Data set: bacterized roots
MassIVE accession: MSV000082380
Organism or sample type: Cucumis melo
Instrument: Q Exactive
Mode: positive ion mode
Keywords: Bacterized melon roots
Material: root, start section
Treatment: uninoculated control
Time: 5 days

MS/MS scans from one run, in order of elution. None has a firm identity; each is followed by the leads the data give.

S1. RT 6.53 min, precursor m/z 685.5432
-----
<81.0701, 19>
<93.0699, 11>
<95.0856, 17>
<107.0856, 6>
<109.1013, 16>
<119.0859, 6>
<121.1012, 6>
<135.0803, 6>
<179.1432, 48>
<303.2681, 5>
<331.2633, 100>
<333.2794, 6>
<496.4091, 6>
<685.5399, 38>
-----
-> Small ions: 135.0803 C9H11O+, 119.0859 C9H11+, 109.1013 C8H13+, 107.0856 C8H11+, 95.0856 C7H11+, 93.0699 C7H9+, 81.0701 C6H9+.

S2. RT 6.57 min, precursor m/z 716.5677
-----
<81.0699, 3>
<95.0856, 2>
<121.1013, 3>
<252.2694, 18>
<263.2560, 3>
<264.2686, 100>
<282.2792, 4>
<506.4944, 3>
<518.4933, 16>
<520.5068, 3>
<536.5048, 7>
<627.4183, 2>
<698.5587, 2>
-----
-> Probably HexCer 34:1;O3, C40H77NO9, as [M+H]+. (p = 0.71).
Fragment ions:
252.2694 C17H34N+
264.2686 C18H34N+
282.2792 C18H36NO+
518.4933 C34H64NO2+
536.5048 C34H66NO3+

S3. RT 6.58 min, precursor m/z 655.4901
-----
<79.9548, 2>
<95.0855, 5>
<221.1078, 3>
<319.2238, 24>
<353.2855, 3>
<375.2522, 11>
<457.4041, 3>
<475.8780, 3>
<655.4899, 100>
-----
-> Ion C39H68NaO6+, likely [M+Na]+ of C39H68O6; structure open. (p = 0.71).
Fragment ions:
95.0855 C7H11+
319.2238 C18H32NaO3+
353.2855 C25H37O+
457.4041 C31H53O2+
655.4899 C39H68NaO6+ precursor

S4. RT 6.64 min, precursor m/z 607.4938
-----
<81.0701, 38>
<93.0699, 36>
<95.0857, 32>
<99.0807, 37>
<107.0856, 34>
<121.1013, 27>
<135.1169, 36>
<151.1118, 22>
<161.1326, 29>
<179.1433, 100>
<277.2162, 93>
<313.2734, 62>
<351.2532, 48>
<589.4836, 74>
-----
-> Ion formula probably C37H67O6+.
Fragment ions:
81.0701 C6H9+
93.0699 C7H9+
95.0857 C7H11+
99.0807 C6H11O+
107.0856 C8H11+
135.1169 C10H15+
151.1118 C10H15O+
161.1326 C12H17+
179.1433 C12H19O+
277.2162 C18H29O2+
313.2734 C19H37O3+
351.2532 C21H35O4+
589.4836 C37H65O5+ (loss of H2O)

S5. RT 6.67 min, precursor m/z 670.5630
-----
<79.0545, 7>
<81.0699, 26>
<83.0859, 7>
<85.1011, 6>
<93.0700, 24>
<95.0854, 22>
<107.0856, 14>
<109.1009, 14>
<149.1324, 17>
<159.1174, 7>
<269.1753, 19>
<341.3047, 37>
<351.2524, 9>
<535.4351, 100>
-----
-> Ion formula C39H76NO7+; adduct and structure open. (p = 0.95).
Fragment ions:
79.0545 C6H7+
81.0699 C6H9+
83.0859 C6H11+
85.1011 C6H13+
93.0700 C7H9+
95.0854 C7H11+
107.0856 C8H11+
109.1009 C8H13+
149.1324 C11H17+
159.1174 C12H15+
269.1753 C15H25O4+
341.3047 C21H41O3+
351.2524 C21H35O4+

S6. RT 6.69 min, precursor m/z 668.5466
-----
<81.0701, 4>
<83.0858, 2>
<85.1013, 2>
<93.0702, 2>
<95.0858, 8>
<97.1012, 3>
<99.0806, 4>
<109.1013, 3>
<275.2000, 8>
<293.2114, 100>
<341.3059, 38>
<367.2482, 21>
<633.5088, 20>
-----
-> Ion C39H74NO7+, likely [M+NH4]+ of C39H70O7; structure open. (p = 0.94).
Fragment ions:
95.0858 C7H11+
275.2000 C18H27O2+
293.2114 C18H29O3+
341.3059 C21H41O3+
367.2482 C21H35O5+
633.5088 C39H69O6+ (loss of H2O + NH3)

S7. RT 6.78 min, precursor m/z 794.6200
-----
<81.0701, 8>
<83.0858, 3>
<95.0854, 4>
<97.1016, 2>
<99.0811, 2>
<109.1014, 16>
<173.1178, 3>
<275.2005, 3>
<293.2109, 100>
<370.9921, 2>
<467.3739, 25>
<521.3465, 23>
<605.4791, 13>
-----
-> Small ions: 109.1014 C8H13+, 81.0701 C6H9+.

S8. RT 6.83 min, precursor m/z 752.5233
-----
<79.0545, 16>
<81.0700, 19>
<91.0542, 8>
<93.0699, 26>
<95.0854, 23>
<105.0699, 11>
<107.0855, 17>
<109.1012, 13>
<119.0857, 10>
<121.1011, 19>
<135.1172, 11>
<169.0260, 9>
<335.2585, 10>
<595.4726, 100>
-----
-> Tentatively CCC=CCC=CCC=CCC=CCCCCC(=O)OC(COC(=O)CCCCCCCC=CCC=CCCCCCC)COP(=O)(O)OCC or a related isomer (C42H71O8P, [M+NH4]+). (p = 0.52).
Fragment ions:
79.0545 C6H7+
81.0700 C6H9+
91.0542 C7H7+
93.0699 C7H9+
95.0854 C7H11+
105.0699 C8H9+
107.0855 C8H11+
109.1012 C8H13+
119.0857 C9H11+
135.1172 C10H15+
169.0260 C4H10O5P+
335.2585 C21H35O3+
